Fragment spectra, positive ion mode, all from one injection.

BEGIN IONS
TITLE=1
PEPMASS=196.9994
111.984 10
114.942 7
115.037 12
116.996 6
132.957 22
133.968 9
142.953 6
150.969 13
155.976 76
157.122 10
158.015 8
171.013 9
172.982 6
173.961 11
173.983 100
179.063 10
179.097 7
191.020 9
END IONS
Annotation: Likely inorganic or metal-containing ion. Confidence 0.80. Retention time: 4.1 min.

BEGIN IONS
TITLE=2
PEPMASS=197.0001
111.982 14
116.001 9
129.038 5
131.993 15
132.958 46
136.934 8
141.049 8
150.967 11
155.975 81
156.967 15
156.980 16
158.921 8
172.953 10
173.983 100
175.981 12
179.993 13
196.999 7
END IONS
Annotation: Likely inorganic or metal-containing ion. Confidence 0.80. Retention time: 4.1 min.

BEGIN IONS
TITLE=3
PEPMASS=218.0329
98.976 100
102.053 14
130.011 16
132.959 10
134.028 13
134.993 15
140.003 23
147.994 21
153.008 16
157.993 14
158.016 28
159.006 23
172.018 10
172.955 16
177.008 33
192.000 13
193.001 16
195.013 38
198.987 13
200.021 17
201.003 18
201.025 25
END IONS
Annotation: Precursor loses H2O to 200.021. No formula scored well. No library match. Retention time: 3.6 min.

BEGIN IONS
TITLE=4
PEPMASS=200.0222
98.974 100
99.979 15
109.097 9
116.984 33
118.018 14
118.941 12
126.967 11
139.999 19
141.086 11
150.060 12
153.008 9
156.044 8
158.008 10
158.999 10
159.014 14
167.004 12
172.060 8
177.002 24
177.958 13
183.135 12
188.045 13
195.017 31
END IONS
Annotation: Likely calcium adduct ion: CaC6H10NO4+. This scan alone may not settle the call. Confidence 0.94. Retention time: 3.7 min.

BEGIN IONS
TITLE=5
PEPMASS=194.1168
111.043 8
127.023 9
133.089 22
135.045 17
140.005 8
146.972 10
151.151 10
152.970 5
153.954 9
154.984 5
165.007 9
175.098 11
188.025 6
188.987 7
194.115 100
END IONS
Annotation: Likely formula C11H15NO2 ([M+H]+, ion C11H16NO2+). Retention time: 4.1 min.

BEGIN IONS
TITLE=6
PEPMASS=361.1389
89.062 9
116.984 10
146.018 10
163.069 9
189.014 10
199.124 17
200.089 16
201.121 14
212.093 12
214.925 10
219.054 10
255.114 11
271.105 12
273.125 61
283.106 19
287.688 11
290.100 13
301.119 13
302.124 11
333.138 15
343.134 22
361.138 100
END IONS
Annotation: Tentative composition C18H21N2O6+. This scan alone may not settle the call. Retention time: 4.3 min.

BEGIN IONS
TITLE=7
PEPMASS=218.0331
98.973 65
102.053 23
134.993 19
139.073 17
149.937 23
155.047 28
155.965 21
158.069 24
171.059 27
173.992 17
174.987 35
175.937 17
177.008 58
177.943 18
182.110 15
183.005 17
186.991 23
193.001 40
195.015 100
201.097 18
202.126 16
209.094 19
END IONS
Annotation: Precursor loses CH5N to 186.991. No formula scored well. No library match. Retention time: 4.1 min.

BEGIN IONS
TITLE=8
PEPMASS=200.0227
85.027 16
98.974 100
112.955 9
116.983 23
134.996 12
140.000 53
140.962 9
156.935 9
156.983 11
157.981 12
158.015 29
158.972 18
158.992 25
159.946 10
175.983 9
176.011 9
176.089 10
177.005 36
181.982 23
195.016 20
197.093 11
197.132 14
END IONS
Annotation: Likely calcium adduct ion: CaC6H10NO4+. Confidence 0.96. Retention time: 3.9 min.

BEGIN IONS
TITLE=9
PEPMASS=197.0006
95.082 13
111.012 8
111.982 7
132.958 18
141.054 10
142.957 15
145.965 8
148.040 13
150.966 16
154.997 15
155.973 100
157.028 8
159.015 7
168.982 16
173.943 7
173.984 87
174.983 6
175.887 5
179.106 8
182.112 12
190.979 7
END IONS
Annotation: Likely inorganic or metal-containing ion. Confidence 0.80. Retention time: 4.0 min.

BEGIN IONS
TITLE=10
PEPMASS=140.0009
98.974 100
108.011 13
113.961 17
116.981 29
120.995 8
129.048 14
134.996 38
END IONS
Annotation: Composition C2H6NO4S+; not identified further. This scan alone may not settle the call. Retention time: 3.7 min.

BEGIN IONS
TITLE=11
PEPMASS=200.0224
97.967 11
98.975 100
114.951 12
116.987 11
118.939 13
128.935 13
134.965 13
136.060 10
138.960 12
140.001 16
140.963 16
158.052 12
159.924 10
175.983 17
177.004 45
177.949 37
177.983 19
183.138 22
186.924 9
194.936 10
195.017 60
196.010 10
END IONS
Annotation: Likely calcium adduct ion: CaC6H10NO4+. This scan alone may not settle the call. Confidence 0.94. Retention time: 3.9 min.

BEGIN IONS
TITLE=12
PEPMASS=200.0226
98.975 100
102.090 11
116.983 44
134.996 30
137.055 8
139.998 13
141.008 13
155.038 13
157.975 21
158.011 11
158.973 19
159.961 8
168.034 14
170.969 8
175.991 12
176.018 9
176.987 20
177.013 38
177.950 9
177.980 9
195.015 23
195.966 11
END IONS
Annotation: Likely iron adduct ion: FeC4H13N2O2Na+. This scan alone may not settle the call. Confidence 0.91. Retention time: 3.7 min.

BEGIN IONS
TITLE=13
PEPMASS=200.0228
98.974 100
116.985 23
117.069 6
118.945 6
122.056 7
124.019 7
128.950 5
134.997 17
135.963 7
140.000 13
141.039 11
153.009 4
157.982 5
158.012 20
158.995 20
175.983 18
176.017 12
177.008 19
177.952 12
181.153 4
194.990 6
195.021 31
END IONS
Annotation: Likely calcium adduct ion: CaC6H10NO4+. Confidence 0.97. Retention time: 3.8 min.

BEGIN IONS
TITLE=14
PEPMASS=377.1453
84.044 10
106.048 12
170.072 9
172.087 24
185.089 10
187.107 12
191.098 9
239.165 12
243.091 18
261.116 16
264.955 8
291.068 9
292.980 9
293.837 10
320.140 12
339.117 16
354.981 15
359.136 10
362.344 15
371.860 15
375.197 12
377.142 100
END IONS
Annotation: [M+H]+ of C17H20N4O6; best candidate, uncertain: Riboflavin, Cc1cc2nc3c(=O)[nH]c(=O)nc-3n(CC(O)C(O)C(O)CO)c2cc1C. Retention time: 3.9 min.

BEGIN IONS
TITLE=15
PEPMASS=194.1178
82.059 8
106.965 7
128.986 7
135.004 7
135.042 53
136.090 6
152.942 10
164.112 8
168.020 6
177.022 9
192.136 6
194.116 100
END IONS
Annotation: Tentative composition C11H16NO2+. Retention time: 4.0 min.

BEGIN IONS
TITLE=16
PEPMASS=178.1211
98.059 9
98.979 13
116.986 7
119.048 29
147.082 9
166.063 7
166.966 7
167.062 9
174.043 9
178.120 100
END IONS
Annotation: Tentative composition C11H16NO+. This scan alone may not settle the call. Retention time: 4.3 min.

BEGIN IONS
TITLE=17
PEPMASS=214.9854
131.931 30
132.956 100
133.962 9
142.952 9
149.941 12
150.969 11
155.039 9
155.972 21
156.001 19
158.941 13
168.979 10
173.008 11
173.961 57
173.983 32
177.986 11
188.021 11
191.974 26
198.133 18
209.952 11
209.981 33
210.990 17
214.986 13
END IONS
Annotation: Likely inorganic or metal-containing ion. Confidence 0.80. Retention time: 4.1 min.

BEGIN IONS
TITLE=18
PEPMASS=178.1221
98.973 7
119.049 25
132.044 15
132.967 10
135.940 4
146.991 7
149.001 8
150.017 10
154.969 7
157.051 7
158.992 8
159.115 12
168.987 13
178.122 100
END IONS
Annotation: Tentative composition C11H16NO+. Retention time: 4.3 min.

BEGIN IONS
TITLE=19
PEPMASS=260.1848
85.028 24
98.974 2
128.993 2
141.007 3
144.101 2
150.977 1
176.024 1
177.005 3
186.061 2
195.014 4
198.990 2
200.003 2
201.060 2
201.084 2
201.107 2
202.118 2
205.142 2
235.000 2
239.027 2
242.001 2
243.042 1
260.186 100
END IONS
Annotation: Tentative composition C13H26NO4+. Confidence 0.87. Retention time: 4.3 min.
Peak assignments: 85.028 C4H5O2+ (loss of C9H21NO2) | 144.101 C7H14NO2+ (loss of C6H12O2) | 205.142 C10H21O4+ (loss of C3H5N) | 260.186 C13H26NO4+ precursor

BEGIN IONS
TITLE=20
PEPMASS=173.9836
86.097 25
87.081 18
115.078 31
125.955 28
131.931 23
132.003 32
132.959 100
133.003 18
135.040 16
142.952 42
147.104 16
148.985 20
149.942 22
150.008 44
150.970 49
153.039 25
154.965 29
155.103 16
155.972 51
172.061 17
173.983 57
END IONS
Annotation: Precursor loses H2O to 155.972. No formula scored well. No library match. Retention time: 3.8 min.

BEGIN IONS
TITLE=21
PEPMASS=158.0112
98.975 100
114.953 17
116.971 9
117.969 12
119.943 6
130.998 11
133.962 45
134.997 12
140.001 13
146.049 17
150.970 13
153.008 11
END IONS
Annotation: Tentative composition C2H8NO5S+. This ion alone may not settle the call. Retention time: 4.1 min.

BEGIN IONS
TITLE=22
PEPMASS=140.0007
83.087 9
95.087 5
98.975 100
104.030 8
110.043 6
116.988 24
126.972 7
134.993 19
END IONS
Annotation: Likely inorganic or metal-containing ion. Confidence 0.80. Retention time: 4.2 min.

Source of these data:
Species: Mus musculus
Acquired on: maXis
Sample: health: autism spectrum disorder model
Study: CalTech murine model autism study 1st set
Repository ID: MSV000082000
